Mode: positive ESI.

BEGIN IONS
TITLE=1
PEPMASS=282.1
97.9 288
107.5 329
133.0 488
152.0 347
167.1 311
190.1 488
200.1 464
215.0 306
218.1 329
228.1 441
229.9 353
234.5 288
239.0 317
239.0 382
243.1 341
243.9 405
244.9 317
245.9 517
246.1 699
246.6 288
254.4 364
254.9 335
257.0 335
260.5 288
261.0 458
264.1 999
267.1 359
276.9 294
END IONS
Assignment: Tentative composition C10H20NO6S+. The call may need more than this one scan. It comes off at 6.5 min.

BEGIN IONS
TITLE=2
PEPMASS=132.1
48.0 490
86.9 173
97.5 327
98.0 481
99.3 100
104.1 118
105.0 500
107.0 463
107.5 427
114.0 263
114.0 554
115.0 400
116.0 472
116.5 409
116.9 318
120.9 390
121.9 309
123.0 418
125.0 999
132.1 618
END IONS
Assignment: Tentative composition C6H14NO2+. A better scan would help confirm this. It comes off at 7.5 min.

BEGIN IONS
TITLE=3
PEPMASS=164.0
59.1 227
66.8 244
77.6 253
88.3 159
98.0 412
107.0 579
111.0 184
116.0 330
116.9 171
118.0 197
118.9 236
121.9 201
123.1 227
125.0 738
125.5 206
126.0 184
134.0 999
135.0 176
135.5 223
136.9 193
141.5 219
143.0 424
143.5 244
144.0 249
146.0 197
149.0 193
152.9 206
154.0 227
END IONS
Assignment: Reads as inorganic or metal-containing ion. A better scan would help confirm this. (p = 0.70). It comes off at 9.3 min.

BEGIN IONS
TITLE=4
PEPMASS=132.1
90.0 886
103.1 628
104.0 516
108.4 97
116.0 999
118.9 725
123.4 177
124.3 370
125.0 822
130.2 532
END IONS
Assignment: Tentative composition C6H14NO2+. A better scan would help confirm this. It comes off at 14.3 min.

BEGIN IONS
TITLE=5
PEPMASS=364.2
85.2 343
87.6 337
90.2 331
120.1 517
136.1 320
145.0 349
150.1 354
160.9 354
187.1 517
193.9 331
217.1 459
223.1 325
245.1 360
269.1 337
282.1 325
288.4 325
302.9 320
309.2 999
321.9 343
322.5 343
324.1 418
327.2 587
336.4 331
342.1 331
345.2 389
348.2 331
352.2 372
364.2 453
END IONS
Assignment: Tentative composition C16H27N3NaO5+. The call may need more than this one scan. It comes off at 15.0 min.

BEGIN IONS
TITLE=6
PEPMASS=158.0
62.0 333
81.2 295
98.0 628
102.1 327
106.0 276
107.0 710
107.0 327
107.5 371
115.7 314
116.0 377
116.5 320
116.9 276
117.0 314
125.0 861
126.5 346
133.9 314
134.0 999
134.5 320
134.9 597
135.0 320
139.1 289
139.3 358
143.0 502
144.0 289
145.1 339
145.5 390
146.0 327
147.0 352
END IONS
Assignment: Reads as inorganic or metal-containing ion. A better scan would help confirm this. (p = 0.70). It comes off at 20.7 min.

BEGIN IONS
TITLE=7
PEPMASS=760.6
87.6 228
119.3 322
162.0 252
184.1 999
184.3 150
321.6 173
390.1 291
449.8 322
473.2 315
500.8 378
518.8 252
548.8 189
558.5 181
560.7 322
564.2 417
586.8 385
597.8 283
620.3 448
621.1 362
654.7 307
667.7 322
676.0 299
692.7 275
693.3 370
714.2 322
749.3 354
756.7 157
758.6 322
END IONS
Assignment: Tentative composition C42H83NO8P+. A better scan would help confirm this. It comes off at 24.5 min.

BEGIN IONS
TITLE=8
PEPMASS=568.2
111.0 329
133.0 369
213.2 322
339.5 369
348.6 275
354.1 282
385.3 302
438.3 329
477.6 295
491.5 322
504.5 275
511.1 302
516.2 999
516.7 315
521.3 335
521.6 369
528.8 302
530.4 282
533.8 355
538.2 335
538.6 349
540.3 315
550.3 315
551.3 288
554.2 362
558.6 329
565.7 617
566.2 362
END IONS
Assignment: Tentative composition C27H38NO12+. The call may need more than this one scan. It comes off at 26.1 min.

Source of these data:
Species: Mus musculus
MS platform: maXis
This injection: material: intestine
Study: Autism MIA mouse model 20140808
Repository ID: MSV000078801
